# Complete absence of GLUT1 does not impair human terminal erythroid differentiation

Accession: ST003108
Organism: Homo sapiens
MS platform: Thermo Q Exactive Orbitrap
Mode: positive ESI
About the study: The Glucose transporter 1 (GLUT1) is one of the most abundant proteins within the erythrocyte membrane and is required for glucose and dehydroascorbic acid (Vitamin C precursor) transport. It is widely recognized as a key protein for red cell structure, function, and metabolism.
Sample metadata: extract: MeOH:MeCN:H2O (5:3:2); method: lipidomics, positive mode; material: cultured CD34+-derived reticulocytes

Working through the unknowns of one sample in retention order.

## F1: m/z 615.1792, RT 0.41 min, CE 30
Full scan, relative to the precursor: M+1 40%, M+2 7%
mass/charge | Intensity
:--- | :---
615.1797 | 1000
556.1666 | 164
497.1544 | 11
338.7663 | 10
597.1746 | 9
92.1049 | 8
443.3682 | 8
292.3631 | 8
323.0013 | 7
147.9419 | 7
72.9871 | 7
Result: Formula candidates: C27H32N2NaO13+ (score 0.29, explains 49%); C33H31N2O8S+ (score 0.15, explains 49%). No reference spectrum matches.

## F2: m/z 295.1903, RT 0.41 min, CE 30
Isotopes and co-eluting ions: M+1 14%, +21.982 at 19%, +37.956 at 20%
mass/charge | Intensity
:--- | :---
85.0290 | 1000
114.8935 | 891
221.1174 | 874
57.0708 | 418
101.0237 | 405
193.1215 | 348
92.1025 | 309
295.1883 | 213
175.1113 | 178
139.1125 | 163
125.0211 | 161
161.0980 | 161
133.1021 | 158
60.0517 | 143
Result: C17H27O4+; most likely C17H26O4 as [M+H]+. No structure assigned. This scan alone may not settle the call.
Peaks:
- 57.0708 C4H9+
- 85.0290 C4H5O2+
- 101.0237 C4H5O3+
- 133.1021 C10H13+
- 139.1125 C9H15O+
- 221.1174 C13H17O3+ loss of C4H10O
- 295.1883 precursor

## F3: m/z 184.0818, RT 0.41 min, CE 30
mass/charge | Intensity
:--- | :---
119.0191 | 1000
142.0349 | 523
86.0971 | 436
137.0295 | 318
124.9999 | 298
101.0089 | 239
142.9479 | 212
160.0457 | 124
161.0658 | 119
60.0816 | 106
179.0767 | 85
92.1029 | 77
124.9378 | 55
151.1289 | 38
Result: Mass differences fit C3H6 to 142.0349. No formula scored well. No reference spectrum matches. The spectrum may be mixed.

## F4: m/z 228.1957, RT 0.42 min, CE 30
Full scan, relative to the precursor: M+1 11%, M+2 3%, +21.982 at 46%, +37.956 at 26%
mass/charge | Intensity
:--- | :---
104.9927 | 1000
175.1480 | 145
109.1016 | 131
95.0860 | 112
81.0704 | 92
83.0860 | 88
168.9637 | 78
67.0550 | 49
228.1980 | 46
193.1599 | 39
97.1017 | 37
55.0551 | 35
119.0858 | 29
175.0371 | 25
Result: Composition C13H26NO2+; not identified further. Some main peaks are unassigned, so the spectrum may be mixed.

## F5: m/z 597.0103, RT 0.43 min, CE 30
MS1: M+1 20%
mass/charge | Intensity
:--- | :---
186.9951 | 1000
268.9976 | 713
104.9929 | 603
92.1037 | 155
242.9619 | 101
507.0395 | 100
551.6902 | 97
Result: Reads as salt cluster ion (C14H21O14Na8+).

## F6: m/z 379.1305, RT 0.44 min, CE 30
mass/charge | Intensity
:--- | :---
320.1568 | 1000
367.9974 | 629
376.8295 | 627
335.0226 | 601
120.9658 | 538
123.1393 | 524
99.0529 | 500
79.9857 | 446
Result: Composition C21H24KO4+; not identified further. Another ion of the same compound would help confirm this. Some main peaks are unassigned, so the spectrum may be mixed. The spectrum may be mixed.

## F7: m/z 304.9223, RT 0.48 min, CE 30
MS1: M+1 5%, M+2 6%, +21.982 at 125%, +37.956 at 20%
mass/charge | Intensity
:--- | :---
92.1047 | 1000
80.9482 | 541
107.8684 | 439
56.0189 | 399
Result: Composition C3H8KO10P2+; not identified further. Another ion of the same compound would help confirm this. Some main peaks are unassigned, so the spectrum may be mixed.

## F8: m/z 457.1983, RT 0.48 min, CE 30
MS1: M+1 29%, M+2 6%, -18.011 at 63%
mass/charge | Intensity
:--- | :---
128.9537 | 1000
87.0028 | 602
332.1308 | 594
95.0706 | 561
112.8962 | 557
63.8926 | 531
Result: Best ion formula, uncertain: C24H34KO6+. Another ion of the same compound would help confirm this. Some main peaks are unassigned, so the spectrum may be mixed.

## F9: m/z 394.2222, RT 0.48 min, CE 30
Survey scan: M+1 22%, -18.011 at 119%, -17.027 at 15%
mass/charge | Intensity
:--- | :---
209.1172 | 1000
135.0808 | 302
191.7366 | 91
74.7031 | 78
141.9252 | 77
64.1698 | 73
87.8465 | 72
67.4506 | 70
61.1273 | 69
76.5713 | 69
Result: Likely Bisphenol A bis(2,3-dihydroxypropyl) ether, CC(C)(c1ccc(OCC(O)CO)cc1)c1ccc(OCC(O)CO)cc1 (C21H28O6, [M+NH4]+). Likely class: Benzene and substituted derivatives.
Peaks:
- 135.0808 C9H11O+
- 209.1172 C12H17O3+
Possible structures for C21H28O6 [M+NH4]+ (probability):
- Bisphenol A bis(2,3-dihydroxypropyl) ether, CC(C)(c1ccc(OCC(O)CO)cc1)c1ccc(OCC(O)CO)cc1, p=81%
- other, p=19%

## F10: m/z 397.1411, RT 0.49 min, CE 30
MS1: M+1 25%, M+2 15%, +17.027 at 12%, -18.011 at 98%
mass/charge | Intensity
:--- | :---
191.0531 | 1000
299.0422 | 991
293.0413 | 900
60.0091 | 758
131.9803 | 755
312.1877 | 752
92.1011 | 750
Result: Composition C21H26KO5+; not identified further. Another ion of the same compound would help confirm this. Some main peaks are unassigned, so the spectrum may be mixed.

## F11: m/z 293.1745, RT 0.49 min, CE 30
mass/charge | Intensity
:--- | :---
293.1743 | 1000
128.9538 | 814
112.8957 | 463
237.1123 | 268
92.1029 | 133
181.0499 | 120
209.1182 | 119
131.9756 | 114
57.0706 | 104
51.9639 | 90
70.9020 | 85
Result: Best ion formula, uncertain: C17H25O4+. Another ion of the same compound would help confirm this. The spectrum may be mixed.

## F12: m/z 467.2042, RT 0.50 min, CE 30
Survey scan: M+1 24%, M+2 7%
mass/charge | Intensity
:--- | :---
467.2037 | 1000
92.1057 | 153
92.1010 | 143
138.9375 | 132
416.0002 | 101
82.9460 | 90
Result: Best ion formula, uncertain: C22H36KO8+. Another ion of the same compound would help confirm this.

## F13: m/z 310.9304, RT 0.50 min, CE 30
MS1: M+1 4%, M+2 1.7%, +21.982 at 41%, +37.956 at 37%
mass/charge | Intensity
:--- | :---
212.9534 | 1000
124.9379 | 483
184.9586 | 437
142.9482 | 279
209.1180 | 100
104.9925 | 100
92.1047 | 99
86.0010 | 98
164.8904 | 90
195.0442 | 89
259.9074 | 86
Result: Reads as inorganic or metal-containing ion.

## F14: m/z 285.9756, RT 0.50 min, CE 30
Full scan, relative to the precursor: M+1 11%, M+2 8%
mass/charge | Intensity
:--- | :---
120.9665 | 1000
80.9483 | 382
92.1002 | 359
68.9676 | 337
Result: Reads as inorganic or metal-containing ion.

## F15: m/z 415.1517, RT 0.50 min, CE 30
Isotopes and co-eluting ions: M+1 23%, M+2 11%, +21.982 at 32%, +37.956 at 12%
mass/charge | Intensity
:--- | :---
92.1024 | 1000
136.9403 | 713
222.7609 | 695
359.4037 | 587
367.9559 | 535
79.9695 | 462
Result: Best ion formula, uncertain: C21H28KO6+. Another ion of the same compound would help confirm this. Some main peaks are unassigned, so the spectrum may be mixed.

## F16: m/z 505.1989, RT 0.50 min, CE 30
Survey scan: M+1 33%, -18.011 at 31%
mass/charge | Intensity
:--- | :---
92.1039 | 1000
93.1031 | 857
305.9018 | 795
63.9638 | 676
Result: Best ion formula, uncertain: C28H34KO6+. Another ion of the same compound would help confirm this. Some main peaks are unassigned, so the spectrum may be mixed.

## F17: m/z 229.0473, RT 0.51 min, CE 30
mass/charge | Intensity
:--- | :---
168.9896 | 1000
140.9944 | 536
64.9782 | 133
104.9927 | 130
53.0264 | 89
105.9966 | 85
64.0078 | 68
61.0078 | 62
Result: Best ion formula, uncertain: C6H14O7P+. This scan alone may not settle the call. The spectrum may be mixed.
Peaks:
- 140.9944 C2H6O5P+ loss of C4H8O2
- 168.9896 C3H6O6P+ loss of C3H8O

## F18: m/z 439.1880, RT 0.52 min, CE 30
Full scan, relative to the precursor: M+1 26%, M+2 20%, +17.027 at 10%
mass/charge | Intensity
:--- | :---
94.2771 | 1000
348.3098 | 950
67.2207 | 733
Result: Best ion formula, uncertain: C24H32KO5+. Another ion of the same compound would help confirm this. Some main peaks are unassigned, so the spectrum may be mixed.

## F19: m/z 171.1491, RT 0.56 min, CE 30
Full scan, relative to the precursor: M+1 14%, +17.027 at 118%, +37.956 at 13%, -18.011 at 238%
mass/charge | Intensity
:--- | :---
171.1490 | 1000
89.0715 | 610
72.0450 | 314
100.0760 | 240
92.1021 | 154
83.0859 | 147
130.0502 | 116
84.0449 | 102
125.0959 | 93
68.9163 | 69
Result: [M+H]+ of C9H18N2O; a weak lead is 3-Cyclohexyl-1,1-dimethylurea, CN(C)C(=O)NC1CCCCC1 or something close to it.
Peaks:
- 72.0450 C3H6NO+ loss of C6H13N
- 83.0859 C6H11+ loss of C3H8N2O
- 84.0449 C4H6NO+ loss of C5H13N
- 89.0715 C3H9N2O+ loss of C6H10
- 100.0760 C5H10NO+ loss of C4H9N
- 125.0959 C8H13O+ loss of CH6N2
- 171.1490 precursor
Possible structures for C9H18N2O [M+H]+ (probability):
- 3-Cyclohexyl-1,1-dimethylurea, CN(C)C(=O)NC1CCCCC1, p=38%
- other, p=62%

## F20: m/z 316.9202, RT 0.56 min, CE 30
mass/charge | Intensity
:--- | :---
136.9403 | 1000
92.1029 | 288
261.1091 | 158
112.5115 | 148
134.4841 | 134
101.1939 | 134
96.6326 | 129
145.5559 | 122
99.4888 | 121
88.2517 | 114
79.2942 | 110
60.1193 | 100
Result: Reads as inorganic or metal-containing ion. This scan alone may not settle the call. The spectrum may be mixed.

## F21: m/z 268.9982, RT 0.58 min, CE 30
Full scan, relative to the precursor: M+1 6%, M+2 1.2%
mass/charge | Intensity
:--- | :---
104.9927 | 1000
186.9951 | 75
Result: Reads as salt cluster ion (C6H9O6Na4+).

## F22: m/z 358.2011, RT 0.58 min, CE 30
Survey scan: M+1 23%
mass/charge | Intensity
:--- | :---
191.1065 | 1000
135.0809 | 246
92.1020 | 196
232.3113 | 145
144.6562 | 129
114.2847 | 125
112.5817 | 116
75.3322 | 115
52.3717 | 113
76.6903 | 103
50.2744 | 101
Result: Composition C21H28NO4+; not identified further.
Peaks:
- 135.0809 C9H11O+
- 191.1065 C12H15O2+

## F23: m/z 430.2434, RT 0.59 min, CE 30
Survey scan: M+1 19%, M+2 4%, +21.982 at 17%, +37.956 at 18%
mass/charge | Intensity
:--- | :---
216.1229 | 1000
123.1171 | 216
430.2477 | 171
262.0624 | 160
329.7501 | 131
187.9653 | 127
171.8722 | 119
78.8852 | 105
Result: Tentatively COC(=O)CCC(=O)OCCN1C(C)(C)CC(OC(=O)CCC(=O)OC)CC1(C)C (C21H35NO8, [M+H]+). This scan alone may not settle the call.
Peaks:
- 123.1171 C9H15+
- 216.1229 C10H18NO4+
- 430.2477 precursor
Possible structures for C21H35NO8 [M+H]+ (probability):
- COC(=O)CCC(=O)OCCN1C(C)(C)CC(OC(=O)CCC(=O)OC)CC1(C)C, p=63%
- other, p=37%

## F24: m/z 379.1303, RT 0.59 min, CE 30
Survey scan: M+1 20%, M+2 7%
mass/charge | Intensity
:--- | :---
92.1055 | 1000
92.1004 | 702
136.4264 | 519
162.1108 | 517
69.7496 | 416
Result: Composition C21H24KO4+; not identified further. Another ion of the same compound would help confirm this. Some main peaks are unassigned, so the spectrum may be mixed.

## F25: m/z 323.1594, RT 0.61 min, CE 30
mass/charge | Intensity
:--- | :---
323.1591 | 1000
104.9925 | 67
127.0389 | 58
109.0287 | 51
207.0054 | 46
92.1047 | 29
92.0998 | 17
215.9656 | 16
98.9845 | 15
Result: No formula scored well. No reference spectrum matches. The spectrum may be mixed.

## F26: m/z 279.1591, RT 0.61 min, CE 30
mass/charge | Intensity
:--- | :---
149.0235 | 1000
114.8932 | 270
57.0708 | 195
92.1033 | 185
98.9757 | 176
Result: [M+H]+ of C16H22O4; a weak lead is Diisobutyl phthalate, CC(C)COC(=O)c1ccccc1C(=O)OCC(C)C or something close to it. Likely class: Benzene and substituted derivatives. The spectrum may be mixed.
Peaks:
- 57.0708 C4H9+
- 149.0235 C8H5O3+
Possible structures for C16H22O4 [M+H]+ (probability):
- Dibutyl phthalate, CCCCOC(=O)c1ccccc1C(=O)OCCCC, p=30%
- Diisobutyl phthalate, CC(C)COC(=O)c1ccccc1C(=O)OCC(C)C, p=19%
- 2-Methyl butyl propyl phthalate, CCCOC(=O)c1ccccc1C(=O)OCC(C)CC, p=6%
- MEHP, CCCCC(CC)COC(=O)c1ccccc1C(=O)O, p=5%
- Octyl hydrogen phthalate, CCCCCCCCOC(=O)c1ccccc1C(=O)O, p=3%
- other, p=37%

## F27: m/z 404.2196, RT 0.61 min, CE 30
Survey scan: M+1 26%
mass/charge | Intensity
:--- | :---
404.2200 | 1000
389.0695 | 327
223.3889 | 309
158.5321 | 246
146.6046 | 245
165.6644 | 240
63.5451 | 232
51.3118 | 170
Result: Composition C21H35KNO4+; not identified further. Another ion of the same compound would help confirm this. Some main peaks are unassigned, so the spectrum may be mixed.

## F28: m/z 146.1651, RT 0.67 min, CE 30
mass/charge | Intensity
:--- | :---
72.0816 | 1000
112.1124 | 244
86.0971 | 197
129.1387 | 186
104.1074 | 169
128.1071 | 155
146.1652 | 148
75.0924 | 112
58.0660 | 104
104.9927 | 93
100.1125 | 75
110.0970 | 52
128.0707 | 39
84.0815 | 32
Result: Tentatively spermidine, NCCCCNCCCN (C7H19N3, [M+H]+). Likely class: Organonitrogen compounds. The spectrum may be mixed.
Peaks:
- 58.0660 C3H8N+ loss of C4H12N2
- 72.0816 C4H10N+ loss of C3H10N2
- 75.0924 C3H11N2+ loss of C4H9N
- 86.0971 C5H12N+ loss of C2H8N2
- 100.1125 C6H14N+ loss of CH6N2
- 129.1387 C7H17N2+ loss of NH3
- 146.1652 precursor
Possible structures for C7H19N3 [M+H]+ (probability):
- spermidine, NCCCCNCCCN, p=59%
- other, p=41%

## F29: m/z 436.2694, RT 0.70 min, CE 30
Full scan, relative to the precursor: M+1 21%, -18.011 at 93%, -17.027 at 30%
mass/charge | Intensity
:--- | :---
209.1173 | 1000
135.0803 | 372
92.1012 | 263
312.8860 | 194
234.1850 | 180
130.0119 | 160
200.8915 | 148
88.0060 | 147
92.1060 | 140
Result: Likely CC(C)OCC(O)COc1ccc(C(C)(C)c2ccc(OCC(O)CO)cc2)cc1 (C24H34O6, [M+NH4]+). Likely class: Benzene and substituted derivatives. This scan alone may not settle the call.
Peaks:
- 135.0803 C9H11O+
- 209.1173 C12H17O3+
Possible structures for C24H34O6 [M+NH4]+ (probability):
- CC(C)OCC(O)COc1ccc(C(C)(C)c2ccc(OCC(O)CO)cc2)cc1, p=73%
- other, p=27%
